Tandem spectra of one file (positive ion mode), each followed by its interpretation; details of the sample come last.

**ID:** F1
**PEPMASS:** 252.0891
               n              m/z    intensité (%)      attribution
               1         120.0817            100.0        C8H10N+
               2         146.0609             35.6        C9H8NO+
               3         103.0547             11.6          C8H7+
               4         118.0659             10.8         C8H8N+
               5         121.0849              7.1
               6         188.0726              6.5
               7         128.0510              4.4         C9H6N+
               8         206.0827              4.0
               9         147.0647              2.8
Tentatively n-carboxyacetyl-d-phenylalanine, O=C(O)CC(=O)NC(Cc1ccccc1)C(=O)O (C12H13NO5, [M+H]+). Retention time: 194 s.
Possible structures for C12H13NO5 [M+H]+ (probability): n-carboxyacetyl-d-phenylalanine, O=C(O)CC(=O)NC(Cc1ccccc1)C(=O)O, p=52%; none of these, p=48%

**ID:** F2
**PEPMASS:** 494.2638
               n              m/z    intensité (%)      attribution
               1         120.0815            100.0        C8H10N+
               2         129.1037             87.7      C6H13N2O+
               3         279.1730             55.5
               4          86.0975             51.7        C5H12N+
               5         167.1083             37.5      C10H15O2+
               6         148.0626             28.8        C6H6N5+
               7         149.0981             22.1
               8         116.0715             22.0      C5H10NO2+
               9         136.0768             21.4       C8H10NO+
              10         159.0793             20.9       C11H11O+
              11          84.0813             20.7        C5H10N+
              12         226.1593             18.7       C16H20N+
              13         130.0521             18.2
              14         110.0716             17.5        C5H8N3+
              15         197.1199             16.9
              16         166.0894             15.8
              17         131.0846             15.6        C10H11+
              18         133.1016             15.2        C10H13+
              19         217.1207             15.1      C14H17O2+
              20         173.1335             14.8        C13H17+
              21         157.1313             14.1
              22         235.0925             13.8     C8H15N2O6+
              23         189.0515             13.1      C6H9N2O5+
              24         227.1059             13.0      C15H15O2+
              25         187.1459             12.9
              26         181.1076             12.8
              27         280.1712             12.8      C19H22NO+
              28         130.1044             12.4
Tentative composition C23H36N5O7+. A better scan would help confirm this. Retention time: 199 s.

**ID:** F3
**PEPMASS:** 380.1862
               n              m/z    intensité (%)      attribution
               1         187.1100            100.0
               2         142.0878             43.3      C7H12NO2+
               3         120.0821             36.1        C8H10N+
               4         129.1040             29.4
               5         166.0891             16.8
               6         110.0712             14.2        C5H8N3+
               7         127.0871             12.5      C6H11N2O+
               8         169.0993              9.9        C13H13+
               9          72.0821              9.5        C4H10N+
              10          86.0966              8.4        C5H12N+
              11          84.0815              7.9        C5H10N+
              12         116.0697              6.9      C5H10NO2+
              13         188.1131              6.3
              14         131.0842              5.8        C10H11+
              15         145.1009              5.5        C11H13+
              16         170.0833              5.2
              17         164.0720              4.9      C9H10NO2+
              18         235.1087              4.6
              19         121.1026              4.1         C9H13+
              20         141.1042              4.1
              21         157.0979              4.1     C7H13N2O2+
              22         163.0416              4.0
              23         143.0880              3.9
              24         227.1125              3.9
              25         121.0859              3.8
              26          70.0658              3.7
              27         159.0937              3.7
              28         173.1281              3.7
Likely formula C18H25N3O6 ([M+H]+, ion C18H26N3O6+). A better scan would help confirm this. Retention time: 202 s.
Possible structures for C18H25N3O6 [M+H]+ (probability): Asp-Val-Phe, CC(C)C(NC(=O)C(N)CC(=O)O)C(=O)NC(Cc1ccccc1)C(=O)O, p=47%; none of these, p=53%

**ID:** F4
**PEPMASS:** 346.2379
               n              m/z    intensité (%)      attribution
               1         187.1462            100.0        C14H19+
               2         142.1241             22.0       C8H16NO+
               3          86.0974             21.9        C5H12N+
               4         101.0718             10.1       C4H9N2O+
               5         188.1492              9.7
               6         143.1211              8.4
               7         129.1038              6.3      C6H13N2O+
               8         201.1253              4.7
               9         124.1132              4.3        C8H14N+
              10         120.0833              3.5
              11         110.0729              2.9
              12         169.1368              2.9
              13          74.0605              2.9
              14         163.0417              2.8
              15         215.1402              2.7
              16         245.1876              2.6
              17         156.0766              2.4
              18         126.1302              2.2
Tentatively Thr-Leu-Ile, CCC(C)C(NC(=O)C(CC(C)C)NC(=O)C(N)C(C)O)C(=O)O or a related isomer (C16H31N3O5, [M+H]+). Retention time: 203 s.
Possible structures for C16H31N3O5 [M+H]+ (probability): Thr-Ile-Leu, CCC(C)C(NC(=O)C(N)C(C)O)C(=O)NC(CC(C)C)C(=O)O, p=10%; Thr-Ile-Ile, CCC(C)C(NC(=O)C(NC(=O)C(N)C(C)O)C(C)CC)C(=O)O, p=8%; Thr-Leu-Ile, CCC(C)C(NC(=O)C(CC(C)C)NC(=O)C(N)C(C)O)C(=O)O, p=5%; Thr-Leu-Leu, CC(C)CC(NC(=O)C(CC(C)C)NC(=O)C(N)C(C)O)C(=O)O, p=4%; none of these, p=73%

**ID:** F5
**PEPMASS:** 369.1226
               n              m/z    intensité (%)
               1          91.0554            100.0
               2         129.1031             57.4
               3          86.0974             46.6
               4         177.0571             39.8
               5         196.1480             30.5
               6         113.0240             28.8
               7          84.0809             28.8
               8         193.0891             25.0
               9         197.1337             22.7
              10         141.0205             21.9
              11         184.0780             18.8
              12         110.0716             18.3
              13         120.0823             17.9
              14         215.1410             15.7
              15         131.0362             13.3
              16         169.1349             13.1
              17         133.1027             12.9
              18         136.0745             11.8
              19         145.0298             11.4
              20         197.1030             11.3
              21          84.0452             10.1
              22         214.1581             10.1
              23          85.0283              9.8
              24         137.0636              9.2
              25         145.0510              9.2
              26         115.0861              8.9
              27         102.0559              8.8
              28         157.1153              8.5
Precursor loses C6H8O6 to 193.0891. Fragments with one fitting formula: 169.1349 C9H17N2O+, 115.0861 C5H11N2O+, 113.0240 C5H5O3+, 102.0559 C4H8NO2+, 86.0974 C5H12N+, 84.0809 C5H10N+, 84.0452 C4H6NO+. Possible markers: 86.0974 (leucine or isoleucine immonium), 84.0809 (lysine or pipecolate immonium). Retention time: 203 s.

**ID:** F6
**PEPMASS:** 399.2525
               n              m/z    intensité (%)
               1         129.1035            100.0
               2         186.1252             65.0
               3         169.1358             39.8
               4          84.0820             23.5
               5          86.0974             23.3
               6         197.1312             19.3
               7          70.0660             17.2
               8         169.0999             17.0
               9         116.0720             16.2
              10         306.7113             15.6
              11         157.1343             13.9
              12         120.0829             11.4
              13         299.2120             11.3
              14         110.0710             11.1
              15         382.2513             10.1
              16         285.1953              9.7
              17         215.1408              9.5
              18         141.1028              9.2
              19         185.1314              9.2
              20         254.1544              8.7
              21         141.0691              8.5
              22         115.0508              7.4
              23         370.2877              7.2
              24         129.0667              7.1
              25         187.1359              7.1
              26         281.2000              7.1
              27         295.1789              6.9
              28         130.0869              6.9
Fragments with one fitting formula: 116.0720 C5H10NO2+, 86.0974 C5H12N+, 84.0820 C5H10N+, 70.0660 C4H8N+. Possible markers: 86.0974 (leucine or isoleucine immonium), 84.0820 (lysine or pipecolate immonium), 70.0660 (proline immonium). Retention time: 204 s.

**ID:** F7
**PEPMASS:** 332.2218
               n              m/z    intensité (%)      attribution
               1         173.1303            100.0        C13H17+
               2          86.0974             37.8        C5H12N+
               3         128.1085             20.7       C7H14NO+
               4         120.0823             18.0        C8H10N+
               5         144.1033             13.9      C7H14NO2+
               6         110.0726             12.9
               7         129.1033             11.8      C6H13N2O+
               8         159.1152             10.7        C12H15+
               9         188.0739              9.9
              10         187.1462              9.7        C14H19+
              11         174.1335              6.3
              12         149.0612              5.8        C9H9O2+
              13         151.0760              5.6       C9H11O2+
              14         146.0635              5.3
              15         159.0946              5.0
              16         130.0662              4.5         C9H8N+
              17         269.1646              4.3
              18          70.0660              4.1         C4H8N+
              19          84.0824              3.8
              20          60.0465              3.8
              21         137.0611              3.5
              22         201.1269              3.3
              23         132.0819              3.3
              24         167.0912              3.2
              25         144.0833              3.2
              26          87.1010              3.0
              27         141.1036              3.0
              28         143.1250              2.8
Tentative composition C15H30N3O5+. Retention time: 206 s.
Possible structures for C15H29N3O5 [M+H]+ (probability): Ser-Leu-Leu, CC(C)CC(NC(=O)C(CC(C)C)NC(=O)C(N)CO)C(=O)O, p=15%; Ser-Ile-Ile, CCC(C)C(NC(=O)C(NC(=O)C(N)CO)C(C)CC)C(=O)O, p=4%; Thr-Val-Leu, CC(C)CC(NC(=O)C(NC(=O)C(N)C(C)O)C(C)C)C(=O)O, p=4%; Ser-Ile-Leu, CCC(C)C(NC(=O)C(N)CO)C(=O)NC(CC(C)C)C(=O)O, p=4%; Ser-Leu-Ile, CCC(C)C(NC(=O)C(CC(C)C)NC(=O)C(N)CO)C(=O)O, p=3%; none of these, p=70%

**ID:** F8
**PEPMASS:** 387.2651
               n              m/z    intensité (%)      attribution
               1         129.1042            100.0
               2         157.0996             60.4        C12H13+
               3         163.0409             39.6
               4          86.0971             39.3        C5H12N+
               5          72.0820             33.3        C4H10N+
               6         120.0822             20.1        C8H10N+
               7         136.0772             19.2       C8H10NO+
               8         116.0717             17.9      C5H10NO2+
               9         231.1728             17.0       C16H23O+
              10          84.0818             16.2        C5H10N+
              11         159.1135             14.4     C7H15N2O2+
              12         110.0713             13.6        C5H8N3+
              13         132.1032             13.3      C6H14NO2+
              14         173.1337             11.1        C13H17+
              15         175.1200             10.2
              16         188.0708              9.8     C11H10NO2+
              17         187.1152              9.8
              18         130.1053              9.4
              19         183.1509              7.5     C10H19N2O+
              20         211.1468              7.1        C16H19+
              21         240.1372              6.9      C16H18NO+
              22         102.0559              6.7       C4H8NO2+
              23         158.0894              6.5
              24         141.1063              6.4
              25         169.1351              6.2      C9H17N2O+
              26         191.1443              6.2       C13H19O+
              27         205.0956              5.7    C11H13N2O2+
              28         143.1181              5.5      C7H15N2O+
Tentative composition C18H35N4O5+. Another ion of the same compound would help confirm this. Retention time: 206 s.

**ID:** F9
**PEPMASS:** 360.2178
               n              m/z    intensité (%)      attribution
               1         201.1261            100.0       C14H17O+
               2         156.1040             37.6
               3          86.0975             23.7        C5H12N+
               4         141.1039             17.1      C7H13N2O+
               5         202.1294              8.7
               6         183.1154              7.7        C14H15+
               7         213.1261              4.9       C15H17O+
               8         184.0998              4.7
               9          88.0402              4.2       C3H6NO2+
              10         120.0825              4.2
              11         155.1199              4.1
              12         132.1030              3.8
              13         166.0883              3.1
              14         142.0887              2.9
              15         200.1411              2.7
              16         157.1069              2.3
              17         138.0929              2.1
Tentatively Asp-Leu-Ile, CCC(C)C(NC(=O)C(CC(C)C)NC(=O)C(N)CC(=O)O)C(=O)O or a related isomer (C16H29N3O6, [M+H]+). Likely class: Polypeptides. Retention time: 211 s.
Possible structures for C16H29N3O6 [M+H]+ (probability): Asp-Ile-Ile, CCC(C)C(NC(=O)C(NC(=O)C(N)CC(=O)O)C(C)CC)C(=O)O, p=11%; Asp-Leu-Ile, CCC(C)C(NC(=O)C(CC(C)C)NC(=O)C(N)CC(=O)O)C(=O)O, p=8%; Asp-Leu-Leu, CC(C)CC(NC(=O)C(CC(C)C)NC(=O)C(N)CC(=O)O)C(=O)O, p=7%; Asp-Ile-Leu, CCC(C)C(NC(=O)C(N)CC(=O)O)C(=O)NC(CC(C)C)C(=O)O, p=7%; none of these, p=67%

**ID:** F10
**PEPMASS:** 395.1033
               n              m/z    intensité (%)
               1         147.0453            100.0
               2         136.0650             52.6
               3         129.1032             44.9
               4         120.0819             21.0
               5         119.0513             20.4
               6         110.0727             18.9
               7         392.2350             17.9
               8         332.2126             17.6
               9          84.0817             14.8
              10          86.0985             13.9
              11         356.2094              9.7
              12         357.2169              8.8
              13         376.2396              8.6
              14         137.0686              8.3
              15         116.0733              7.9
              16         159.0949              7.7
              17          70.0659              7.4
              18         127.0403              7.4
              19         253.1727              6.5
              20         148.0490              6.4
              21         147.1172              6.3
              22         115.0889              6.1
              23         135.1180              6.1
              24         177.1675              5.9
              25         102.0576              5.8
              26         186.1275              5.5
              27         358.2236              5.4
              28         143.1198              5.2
Fragments with one fitting formula: 135.1180 C10H15+, 84.0817 C5H10N+, 70.0659 C4H8N+. Retention time: 211 s.

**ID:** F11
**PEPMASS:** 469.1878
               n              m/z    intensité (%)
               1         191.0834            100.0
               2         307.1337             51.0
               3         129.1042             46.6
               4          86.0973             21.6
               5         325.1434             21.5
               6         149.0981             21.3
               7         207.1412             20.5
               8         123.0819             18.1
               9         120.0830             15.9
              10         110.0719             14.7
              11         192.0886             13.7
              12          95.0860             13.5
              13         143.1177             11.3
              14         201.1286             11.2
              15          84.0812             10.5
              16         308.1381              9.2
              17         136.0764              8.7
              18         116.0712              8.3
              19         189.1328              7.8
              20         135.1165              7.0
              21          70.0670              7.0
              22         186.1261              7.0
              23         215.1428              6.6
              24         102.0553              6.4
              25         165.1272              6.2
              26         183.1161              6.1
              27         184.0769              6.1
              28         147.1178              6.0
Precursor loses C6H10O5 to 307.1337. Fragments with one fitting formula: 123.0819 C8H11O+, 116.0712 C5H10NO2+, 102.0553 C4H8NO2+, 95.0860 C7H11+, 86.0973 C5H12N+, 84.0812 C5H10N+. Possible markers: 86.0973 (leucine or isoleucine immonium). Retention time: 213 s.

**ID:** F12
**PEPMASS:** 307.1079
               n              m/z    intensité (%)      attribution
               1         127.0406            100.0
               2          99.0450             53.9        C5H7O2+
               3         103.0398             38.6        C4H7O3+
               4         109.0296             20.2        C6H5O2+
               5          85.0302             19.5
               6         147.0452             16.8        C9H7O2+
               7         145.0525             15.1
               8          81.0368             13.6
               9          97.0313             12.9
              10         136.0653             11.7
              11         152.0591              9.7
              12         128.0443              9.0
              13         165.0392              6.0
              14         120.0808              4.6        C8H10N+
              15         260.1053              4.0
              16         171.1154              3.4
              17         129.1049              3.3
              18         115.0411              3.2
              19         119.0529              3.2
              20         170.0603              3.1
              21         110.0722              3.0
Tentative composition C16H16N2NaO3+. Another ion of the same compound would help confirm this. Retention time: 221 s.

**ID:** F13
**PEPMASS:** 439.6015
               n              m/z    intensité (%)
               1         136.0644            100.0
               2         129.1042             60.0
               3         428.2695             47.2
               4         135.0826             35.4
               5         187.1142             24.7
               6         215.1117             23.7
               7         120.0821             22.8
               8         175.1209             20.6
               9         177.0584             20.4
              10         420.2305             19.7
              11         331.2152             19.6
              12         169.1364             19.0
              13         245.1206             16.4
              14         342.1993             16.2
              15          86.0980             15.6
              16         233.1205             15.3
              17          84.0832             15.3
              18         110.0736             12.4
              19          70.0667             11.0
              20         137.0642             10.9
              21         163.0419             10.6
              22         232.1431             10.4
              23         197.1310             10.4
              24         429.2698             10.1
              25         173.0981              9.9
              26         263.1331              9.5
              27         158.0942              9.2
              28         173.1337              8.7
Fragments with one fitting formula: 86.0980 C5H12N+, 70.0667 C4H8N+. Possible markers: 86.0980 (leucine or isoleucine immonium). Retention time: 222 s.

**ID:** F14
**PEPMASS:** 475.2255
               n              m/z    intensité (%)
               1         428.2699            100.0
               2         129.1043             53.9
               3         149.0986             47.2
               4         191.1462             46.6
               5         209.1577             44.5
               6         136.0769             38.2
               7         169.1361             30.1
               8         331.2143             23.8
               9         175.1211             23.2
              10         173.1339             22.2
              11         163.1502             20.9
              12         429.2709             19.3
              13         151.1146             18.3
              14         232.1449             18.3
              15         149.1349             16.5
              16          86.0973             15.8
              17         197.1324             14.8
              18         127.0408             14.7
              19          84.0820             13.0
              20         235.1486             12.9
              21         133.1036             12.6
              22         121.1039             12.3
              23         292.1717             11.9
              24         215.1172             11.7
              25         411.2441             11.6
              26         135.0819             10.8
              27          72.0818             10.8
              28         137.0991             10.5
Fragments with one fitting formula: 86.0973 C5H12N+, 84.0820 C5H10N+, 72.0818 C4H10N+. Possible markers: 86.0973 (leucine or isoleucine immonium). Retention time: 226 s.

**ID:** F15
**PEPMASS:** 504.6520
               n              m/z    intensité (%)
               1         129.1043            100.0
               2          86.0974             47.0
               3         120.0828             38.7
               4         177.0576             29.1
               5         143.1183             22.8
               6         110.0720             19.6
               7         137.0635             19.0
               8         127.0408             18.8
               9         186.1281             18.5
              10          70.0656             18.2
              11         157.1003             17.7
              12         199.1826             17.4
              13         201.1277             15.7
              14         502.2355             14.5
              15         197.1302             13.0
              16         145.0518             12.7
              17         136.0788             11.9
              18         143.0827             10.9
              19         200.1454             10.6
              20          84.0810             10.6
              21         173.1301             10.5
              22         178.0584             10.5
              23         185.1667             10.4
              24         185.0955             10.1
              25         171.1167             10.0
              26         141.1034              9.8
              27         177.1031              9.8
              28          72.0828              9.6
Fragments with one fitting formula: 86.0974 C5H12N+, 84.0810 C5H10N+, 70.0656 C4H8N+. Possible markers: 70.0656 (proline immonium). Retention time: 227 s.

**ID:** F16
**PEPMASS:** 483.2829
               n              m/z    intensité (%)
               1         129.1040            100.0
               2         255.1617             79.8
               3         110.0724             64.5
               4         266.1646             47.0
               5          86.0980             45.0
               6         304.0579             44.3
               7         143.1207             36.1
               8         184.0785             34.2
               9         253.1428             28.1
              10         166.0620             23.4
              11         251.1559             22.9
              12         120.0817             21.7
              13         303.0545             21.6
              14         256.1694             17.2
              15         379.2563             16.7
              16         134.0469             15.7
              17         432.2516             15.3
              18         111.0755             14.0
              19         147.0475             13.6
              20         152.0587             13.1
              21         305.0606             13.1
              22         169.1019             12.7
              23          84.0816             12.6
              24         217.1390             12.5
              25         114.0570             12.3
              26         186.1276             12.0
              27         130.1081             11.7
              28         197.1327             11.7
Fragments with one fitting formula: 86.0980 C5H12N+, 84.0816 C5H10N+. Possible markers: 86.0980 (leucine or isoleucine immonium). Retention time: 230 s.

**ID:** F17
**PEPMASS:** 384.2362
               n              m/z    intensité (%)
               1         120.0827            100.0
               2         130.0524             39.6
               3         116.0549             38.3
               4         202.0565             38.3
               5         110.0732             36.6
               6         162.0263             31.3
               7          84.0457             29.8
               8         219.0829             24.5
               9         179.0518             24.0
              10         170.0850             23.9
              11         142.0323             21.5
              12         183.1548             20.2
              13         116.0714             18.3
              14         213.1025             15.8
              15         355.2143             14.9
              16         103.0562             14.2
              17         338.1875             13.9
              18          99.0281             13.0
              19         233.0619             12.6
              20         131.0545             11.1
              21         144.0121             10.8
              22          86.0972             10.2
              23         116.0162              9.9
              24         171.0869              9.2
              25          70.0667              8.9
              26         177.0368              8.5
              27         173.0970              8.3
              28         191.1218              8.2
Fragments with one fitting formula: 116.0714 C5H10NO2+, 86.0972 C5H12N+, 84.0457 C4H6NO+, 70.0667 C4H8N+. Possible markers: 84.0457 (glutamate or glutamine fragment). Retention time: 239 s.

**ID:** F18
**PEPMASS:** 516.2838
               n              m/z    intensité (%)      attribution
               1         116.0723            100.0      C5H10NO2+
               2         201.1264             88.6       C14H17O+
               3         233.1325             59.9        C18H17+
               4         261.1285             55.8       C19H17O+
               5         129.1039             51.9
               6         136.0773             40.3       C8H10NO+
               7         146.0632             37.9
               8          86.0976             36.8        C5H12N+
               9         120.0821             32.9        C8H10N+
              10         183.1174             32.4        C14H15+
              11         229.1217             29.2      C15H17O2+
              12         216.1007             26.3     C13H14NO2+
              13         426.2064             24.4
              14          70.0661             19.8         C4H8N+
              15         215.1440             19.6       C15H19O+
              16         374.2137             18.1
              17         298.1438             16.6     C18H20NO3+
              18         202.1310             15.2
              19         444.2144             15.0 C23H30N3O6+ (loss of C3H8N2)
              20         211.1106             14.6       C15H15O+
              21         185.1674             13.8
              22         197.1334             13.8        C15H17+
              23         315.1704             13.7
              24         262.1326             13.7
              25         174.0589             13.3
              26         171.1145             13.1
              27         101.0720             13.0       C4H9N2O+
              28          72.0806             12.9        C4H10N+
Likely formula C26H37N5O6 ([M+H]+, ion C26H38N5O6+). Likely class: Polypeptides. A better scan would help confirm this. Retention time: 239 s.
Possible structures for C26H37N5O6 [M+H]+ (probability): CC(C)C(NC(=O)C1CCCN1C(=O)C(Cc1ccccc1)NC(=O)C1CCCN1C(=O)CN)C(=O)O (in silico), p=16%; none of these, p=84%

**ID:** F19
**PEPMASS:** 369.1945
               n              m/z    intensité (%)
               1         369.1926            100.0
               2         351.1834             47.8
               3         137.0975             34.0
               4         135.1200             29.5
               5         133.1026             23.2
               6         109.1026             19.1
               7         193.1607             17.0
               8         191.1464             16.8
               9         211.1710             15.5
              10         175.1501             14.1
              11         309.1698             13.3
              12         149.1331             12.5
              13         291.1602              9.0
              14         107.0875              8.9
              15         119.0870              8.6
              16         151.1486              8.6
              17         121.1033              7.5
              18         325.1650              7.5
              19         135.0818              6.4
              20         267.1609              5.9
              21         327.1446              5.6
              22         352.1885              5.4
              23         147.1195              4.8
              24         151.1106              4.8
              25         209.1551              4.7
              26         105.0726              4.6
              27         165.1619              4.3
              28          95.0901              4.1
Precursor loses H2O to 351.1834, C3H6 to 327.1446, C6H8O6 to 193.1607. Fragments with one fitting formula: 151.1486 C11H19+, 149.1331 C11H17+, 137.0975 C9H13O+, 109.1026 C8H13+. Retention time: 244 s.

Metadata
Source given for the study: food metagenome
Mass spectrometer: maXis
Method: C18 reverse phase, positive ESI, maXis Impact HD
Extract: ethanol-water
Material: food
Title: GFOP - Food - Plate1-26;28
Keywords: Food, Global FoodOmics, GFOP, Beverage
